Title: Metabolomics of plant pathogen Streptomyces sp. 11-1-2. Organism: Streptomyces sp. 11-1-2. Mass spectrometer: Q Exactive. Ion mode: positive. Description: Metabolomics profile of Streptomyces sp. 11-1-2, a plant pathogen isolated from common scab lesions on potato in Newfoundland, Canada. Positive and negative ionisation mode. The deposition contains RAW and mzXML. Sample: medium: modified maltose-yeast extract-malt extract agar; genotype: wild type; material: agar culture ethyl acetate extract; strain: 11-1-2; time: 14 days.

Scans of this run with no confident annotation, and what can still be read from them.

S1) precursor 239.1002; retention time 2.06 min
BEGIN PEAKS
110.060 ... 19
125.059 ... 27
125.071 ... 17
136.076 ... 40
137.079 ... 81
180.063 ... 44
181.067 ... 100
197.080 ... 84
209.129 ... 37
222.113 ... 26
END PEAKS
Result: Ion formula probably C9H16N2NaO4+. This ion alone may not settle the call. Estimated probability 0.64.
Assigned peaks: 110.060: C6H8NO+; 125.059: C5H10NaO2+; 125.071: C6H9N2O+; 136.076: C8H10NO+; 180.063: C7H11NNaO3+; 197.080: C8H14NaO4+

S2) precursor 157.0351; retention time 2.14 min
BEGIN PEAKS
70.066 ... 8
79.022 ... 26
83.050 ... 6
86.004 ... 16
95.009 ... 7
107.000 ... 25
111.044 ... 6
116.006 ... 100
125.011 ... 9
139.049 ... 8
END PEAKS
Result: Ion formula probably C4H13O2S2+. The call may need more than this one scan. Much of the strong signal is not assigned to this ion.

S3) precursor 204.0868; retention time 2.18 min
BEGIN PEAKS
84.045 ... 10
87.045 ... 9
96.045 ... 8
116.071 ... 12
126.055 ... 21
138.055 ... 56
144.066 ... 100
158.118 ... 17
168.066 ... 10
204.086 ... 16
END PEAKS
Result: C8H14NO5+; most likely C8H13NO5 as [M+H]+. No structure assigned. Estimated probability 0.83.
Ranked candidates for C8H13NO5 [M+H]+: N2-Acetyl-aminoadipate, CC(=O)NC(CCCC(=O)O)C(=O)O, p=22%; not listed, p=78%
Assigned peaks: 84.045: C4H6NO+; 87.045: C4H7O2+; 96.045: C5H6NO+; 116.071: C5H10NO2+; 126.055: C6H8NO2+; 138.055: C7H8NO2+; 144.066: C6H10NO3+; 168.066: C8H10NO3+; 204.086: C8H14NO5+ precursor

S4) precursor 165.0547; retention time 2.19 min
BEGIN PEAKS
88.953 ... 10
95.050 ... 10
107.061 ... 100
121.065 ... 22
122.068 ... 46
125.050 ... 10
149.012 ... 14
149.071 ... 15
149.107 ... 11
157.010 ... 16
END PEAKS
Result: Composition C9H9O3+; not identified further. A better scan would help confirm this. Much of the strong signal is not assigned to this ion.

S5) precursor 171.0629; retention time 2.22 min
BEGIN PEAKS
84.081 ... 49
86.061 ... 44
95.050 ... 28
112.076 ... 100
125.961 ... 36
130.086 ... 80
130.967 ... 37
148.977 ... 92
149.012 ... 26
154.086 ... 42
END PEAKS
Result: No formula scored well. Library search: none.

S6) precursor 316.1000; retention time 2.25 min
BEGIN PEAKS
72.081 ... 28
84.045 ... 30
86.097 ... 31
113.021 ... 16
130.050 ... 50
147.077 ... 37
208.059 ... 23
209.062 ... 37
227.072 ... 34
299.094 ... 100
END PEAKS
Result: Ion formula probably C11H19NNaO8+.

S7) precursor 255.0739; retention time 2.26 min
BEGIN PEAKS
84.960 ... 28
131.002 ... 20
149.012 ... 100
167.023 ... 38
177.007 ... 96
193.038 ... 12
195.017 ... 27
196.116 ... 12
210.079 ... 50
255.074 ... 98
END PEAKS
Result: Probably not a sample metabolite as such: calcium adduct ion, CaC5H17N3O6+. Estimated probability 0.50.

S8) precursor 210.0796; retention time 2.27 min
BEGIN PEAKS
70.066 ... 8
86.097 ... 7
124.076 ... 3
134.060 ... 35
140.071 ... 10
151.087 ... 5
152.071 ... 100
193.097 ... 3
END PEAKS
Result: Ion formula probably C7H16NO4S+. The call may need more than this one scan. Much of the strong signal is not assigned to this ion.

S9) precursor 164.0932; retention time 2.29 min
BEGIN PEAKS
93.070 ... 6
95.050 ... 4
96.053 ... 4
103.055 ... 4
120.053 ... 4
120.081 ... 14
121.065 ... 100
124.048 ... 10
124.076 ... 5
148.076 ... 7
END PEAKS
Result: Fragments with one fitting formula: 121.065 C8H9O+, 120.081 C8H10N+, 93.070 C7H9+. No formula scored well. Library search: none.

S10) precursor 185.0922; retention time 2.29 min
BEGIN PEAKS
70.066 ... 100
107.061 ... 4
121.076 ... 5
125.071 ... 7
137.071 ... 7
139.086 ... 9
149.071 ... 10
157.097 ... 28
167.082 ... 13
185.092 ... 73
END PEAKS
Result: C8H13N2O3+; most likely C8H12N2O3 as [M+H]+. No structure assigned. Estimated probability 0.71.
Ranked candidates for C8H12N2O3 [M+H]+: O=C1NC(CO)C(=O)N2CCCC12, p=17%; not listed, p=83%
Assigned peaks: 70.066: C4H8N+; 107.061: C6H7N2+; 121.076: C7H9N2+; 125.071: C6H9N2O+; 137.071: C7H9N2O+; 139.086: C7H11N2O+; 149.071: C8H9N2O+; 157.097: C7H13N2O2+; 167.082: C8H11N2O2+; 185.092: C8H13N2O3+ precursor

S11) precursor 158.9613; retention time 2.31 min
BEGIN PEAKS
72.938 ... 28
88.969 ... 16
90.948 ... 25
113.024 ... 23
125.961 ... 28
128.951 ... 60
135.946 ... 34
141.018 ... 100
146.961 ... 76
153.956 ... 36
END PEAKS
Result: Reads as inorganic or metal-containing ion. Estimated probability 0.80.

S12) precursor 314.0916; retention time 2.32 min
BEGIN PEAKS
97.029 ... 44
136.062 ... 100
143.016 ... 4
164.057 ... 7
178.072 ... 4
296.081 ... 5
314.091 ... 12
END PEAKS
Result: C11H16N5O4S+; most likely C11H15N5O4S as [M+H]+. No structure assigned. Class: 5'-deoxyribonucleosides. Estimated probability 0.99.
Ranked candidates for C11H15N5O4S [M+H]+: 5'-Deoxy-5'-(methylsulfinyl)adenosine, C[S+]([O-])CC1OC(n2cnc3c(N)ncnc32)C(O)C1O, p=30%; not listed, p=70%
Assigned peaks: 97.029: C5H5O2+; 136.062: C5H6N5+; 164.057: C6H6N5O+; 296.081: C11H14N5O3S+; 314.091: C11H16N5O4S+ precursor

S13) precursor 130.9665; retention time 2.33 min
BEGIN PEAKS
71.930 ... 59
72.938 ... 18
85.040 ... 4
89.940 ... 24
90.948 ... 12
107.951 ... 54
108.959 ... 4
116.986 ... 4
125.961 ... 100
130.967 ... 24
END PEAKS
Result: Reads as inorganic or metal-containing ion. Estimated probability 0.80.

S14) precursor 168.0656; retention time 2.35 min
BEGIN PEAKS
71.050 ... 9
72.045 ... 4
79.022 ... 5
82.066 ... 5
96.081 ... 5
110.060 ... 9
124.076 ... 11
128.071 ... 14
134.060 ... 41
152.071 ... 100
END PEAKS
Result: Composition C8H10NO3+; not identified further.

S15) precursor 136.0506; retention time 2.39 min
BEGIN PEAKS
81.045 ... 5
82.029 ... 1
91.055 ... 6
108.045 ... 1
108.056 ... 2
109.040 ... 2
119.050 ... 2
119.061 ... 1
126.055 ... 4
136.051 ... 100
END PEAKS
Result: C6H6N3O+; most likely C6H5N3O as [M+H]+. No structure assigned.

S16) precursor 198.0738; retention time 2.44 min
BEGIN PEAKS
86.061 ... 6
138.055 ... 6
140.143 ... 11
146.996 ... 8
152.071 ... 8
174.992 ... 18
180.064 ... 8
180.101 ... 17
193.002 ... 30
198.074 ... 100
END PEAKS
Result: Ion formula probably C7H13NNaO4+. The call may need more than this one scan.

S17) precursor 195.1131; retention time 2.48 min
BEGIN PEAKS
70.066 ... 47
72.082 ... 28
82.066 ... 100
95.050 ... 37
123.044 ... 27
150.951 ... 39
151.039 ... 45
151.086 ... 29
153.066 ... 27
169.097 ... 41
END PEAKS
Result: C10H15N2O2+; most likely C10H14N2O2 as [M+H]+. No structure assigned. A better scan would help confirm this. Estimated probability 0.74.
Assigned peaks: 70.066: C4H8N+; 72.082: C4H10N+; 82.066: C5H8N+; 95.050: C6H7O+; 123.044: C7H7O2+; 153.066: C7H9N2O2+; 169.097: C8H13N2O2+

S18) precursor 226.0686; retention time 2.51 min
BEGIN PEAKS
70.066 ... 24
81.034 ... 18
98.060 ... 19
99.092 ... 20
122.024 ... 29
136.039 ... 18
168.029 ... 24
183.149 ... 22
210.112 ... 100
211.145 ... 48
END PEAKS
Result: Ion formula probably C8H13NNaO5+. This ion alone may not settle the call.

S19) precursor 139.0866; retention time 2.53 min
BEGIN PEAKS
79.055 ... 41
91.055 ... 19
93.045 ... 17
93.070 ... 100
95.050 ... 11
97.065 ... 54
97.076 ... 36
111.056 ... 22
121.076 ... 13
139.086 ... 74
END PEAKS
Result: Composition C7H11N2O+; not identified further. Estimated probability 0.99.
Assigned peaks: 79.055: C6H7+; 93.045: C5H5N2+; 95.050: C6H7O+; 97.065: C6H9O+; 97.076: C5H9N2+; 111.056: C5H7N2O+; 121.076: C7H9N2+; 139.086: C7H11N2O+ precursor

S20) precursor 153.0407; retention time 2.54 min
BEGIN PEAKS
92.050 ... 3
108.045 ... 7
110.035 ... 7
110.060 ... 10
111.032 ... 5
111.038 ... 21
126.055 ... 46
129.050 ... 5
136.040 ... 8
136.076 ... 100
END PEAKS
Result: C5H5N4O2+; most likely C5H4N4O2 as [M+H]+. No structure assigned. Much of the strong signal is not assigned to this ion.

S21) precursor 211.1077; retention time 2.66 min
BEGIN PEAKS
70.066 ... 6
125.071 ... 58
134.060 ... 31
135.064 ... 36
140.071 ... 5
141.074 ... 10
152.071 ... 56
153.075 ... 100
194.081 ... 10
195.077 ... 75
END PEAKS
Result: Composition C10H15N2O3+; not identified further. Estimated probability 0.95.
Assigned peaks: 70.066: C4H8N+; 125.071: C6H9N2O+; 134.060: C8H8NO+; 140.071: C7H10NO2+; 152.071: C8H10NO2+; 194.081: C10H12NO3+; 195.077: C9H11N2O3+

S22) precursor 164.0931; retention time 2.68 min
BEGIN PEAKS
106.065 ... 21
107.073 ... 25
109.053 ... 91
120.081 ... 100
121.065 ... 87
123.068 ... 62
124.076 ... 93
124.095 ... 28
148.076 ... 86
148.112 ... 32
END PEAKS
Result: Composition C7H10N5+; not identified further. A better scan would help confirm this. Much of the strong signal is not assigned to this ion.

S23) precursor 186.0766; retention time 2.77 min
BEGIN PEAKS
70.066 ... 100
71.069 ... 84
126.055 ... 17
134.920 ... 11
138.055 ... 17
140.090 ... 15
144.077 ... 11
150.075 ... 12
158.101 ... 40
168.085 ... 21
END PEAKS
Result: Composition C8H12NO4+; not identified further.

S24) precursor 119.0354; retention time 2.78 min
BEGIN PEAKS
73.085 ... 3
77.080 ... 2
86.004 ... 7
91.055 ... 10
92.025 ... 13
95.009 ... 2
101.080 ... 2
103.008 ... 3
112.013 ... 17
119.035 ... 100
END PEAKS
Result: Ion formula probably C5H3N4+. Possibly formed in the source.

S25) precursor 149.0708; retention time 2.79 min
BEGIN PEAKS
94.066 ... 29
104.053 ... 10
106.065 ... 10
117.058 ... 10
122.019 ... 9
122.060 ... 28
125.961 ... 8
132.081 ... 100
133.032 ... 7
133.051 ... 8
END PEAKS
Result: Composition C8H9N2O+; not identified further. Much of the strong signal is not assigned to this ion.

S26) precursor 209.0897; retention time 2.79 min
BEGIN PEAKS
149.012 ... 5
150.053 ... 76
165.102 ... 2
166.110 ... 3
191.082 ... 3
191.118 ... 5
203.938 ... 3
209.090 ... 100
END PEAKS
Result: C8H14N2NaO3+; most likely C8H14N2O3 as [M+Na]+. No structure assigned. Estimated probability 0.85.
Ranked candidates for C8H14N2O3 [M+Na]+: 1-(3-amino-3-oxopropyl)pyrrolidine-2-carboxylic acid, NC(=O)CCN1CCCC1C(=O)O, p=45%; 4-[(4-amino-4-oxobutan-2-yl)amino]but-2-enoic acid, CC(CC(N)=O)NCC=CC(=O)O, p=5%; not listed, p=50%
Assigned peaks: 150.053: C6H9NNaO2+; 209.090: C8H14N2NaO3+ precursor

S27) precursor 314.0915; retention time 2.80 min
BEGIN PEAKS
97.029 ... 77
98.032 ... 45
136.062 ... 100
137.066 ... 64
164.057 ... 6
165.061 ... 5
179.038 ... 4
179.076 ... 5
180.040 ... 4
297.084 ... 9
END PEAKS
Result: [M+H]+ of C11H15N5O4S; probably 5'-Deoxy-5'-(methylsulfinyl)adenosine, C[S+]([O-])CC1OC(n2cnc3c(N)ncnc32)C(O)C1O or a near isomer. Class: 5'-deoxyribonucleosides. Estimated probability 0.72.
Ranked candidates for C11H15N5O4S [M+H]+: 5'-Deoxy-5'-(methylsulfinyl)adenosine, C[S+]([O-])CC1OC(n2cnc3c(N)ncnc32)C(O)C1O, p=36%; not listed, p=64%
Assigned peaks: 97.029: C5H5O2+; 136.062: C5H6N5+; 164.057: C6H6N5O+; 179.038: C6H11O4S+; 180.040: C7H6N3O3+

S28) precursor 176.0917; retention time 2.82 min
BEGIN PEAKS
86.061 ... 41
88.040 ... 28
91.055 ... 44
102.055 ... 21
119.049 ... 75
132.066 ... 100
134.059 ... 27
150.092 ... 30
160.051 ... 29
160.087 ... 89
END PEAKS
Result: C7H14NO4+; most likely C7H13NO4 as [M+H]+. No structure assigned. Much of the strong signal is not assigned to this ion.

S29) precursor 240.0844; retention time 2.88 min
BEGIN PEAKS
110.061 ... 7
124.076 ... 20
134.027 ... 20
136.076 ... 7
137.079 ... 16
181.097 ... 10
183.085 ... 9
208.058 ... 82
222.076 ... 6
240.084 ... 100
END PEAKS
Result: C9H15NNaO5+; most likely C9H15NO5 as [M+Na]+. No structure assigned. A better scan would help confirm this. Estimated probability 0.71.
Assigned peaks: 110.061: C6H8NO+; 124.076: C7H10NO+; 136.076: C8H10NO+; 208.058: C8H11NNaO4+; 240.084: C9H15NNaO5+ precursor

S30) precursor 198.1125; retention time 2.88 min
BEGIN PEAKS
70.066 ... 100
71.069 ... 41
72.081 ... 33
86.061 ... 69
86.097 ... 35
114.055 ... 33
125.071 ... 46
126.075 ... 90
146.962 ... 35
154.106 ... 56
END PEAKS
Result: Ion formula probably C10H16NO3+.

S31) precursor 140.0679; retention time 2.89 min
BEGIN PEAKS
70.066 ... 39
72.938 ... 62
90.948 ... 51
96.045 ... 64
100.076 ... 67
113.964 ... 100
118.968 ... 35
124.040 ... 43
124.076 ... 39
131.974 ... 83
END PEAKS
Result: Fragments with one fitting formula: 100.076 C5H10NO+, 96.045 C5H6NO+. No formula scored well. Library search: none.

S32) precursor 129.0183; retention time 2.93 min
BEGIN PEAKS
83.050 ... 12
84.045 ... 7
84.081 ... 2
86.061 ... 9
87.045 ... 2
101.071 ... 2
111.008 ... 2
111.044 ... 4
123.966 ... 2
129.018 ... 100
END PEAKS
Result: Mass differences fit H2O to 111.008. Fragments with one fitting formula: 111.008 C5H3O3+. No formula scored well. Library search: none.

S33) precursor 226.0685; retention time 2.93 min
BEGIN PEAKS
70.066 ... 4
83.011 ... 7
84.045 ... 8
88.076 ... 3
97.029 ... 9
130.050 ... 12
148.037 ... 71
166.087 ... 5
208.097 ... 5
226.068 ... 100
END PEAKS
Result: Ion formula probably C8H13NNaO5+. Estimated probability 0.65.
Assigned peaks: 70.066: C4H8N+; 83.011: C2H4NaO2+; 84.045: C4H6NO+; 97.029: C5H5O2+; 130.050: C5H8NO3+; 148.037: C6H7NNaO2+; 226.068: C8H13NNaO5+ precursor

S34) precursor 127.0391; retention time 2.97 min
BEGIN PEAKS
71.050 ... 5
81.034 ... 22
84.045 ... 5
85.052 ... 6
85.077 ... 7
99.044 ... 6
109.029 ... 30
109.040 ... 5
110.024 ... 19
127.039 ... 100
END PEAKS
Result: Composition C6H7O3+; not identified further. A better scan would help confirm this. Estimated probability 0.98.
Assigned peaks: 71.050: C4H7O+; 81.034: C5H5O+; 99.044: C5H7O2+; 109.029: C6H5O2+; 127.039: C6H7O3+ precursor
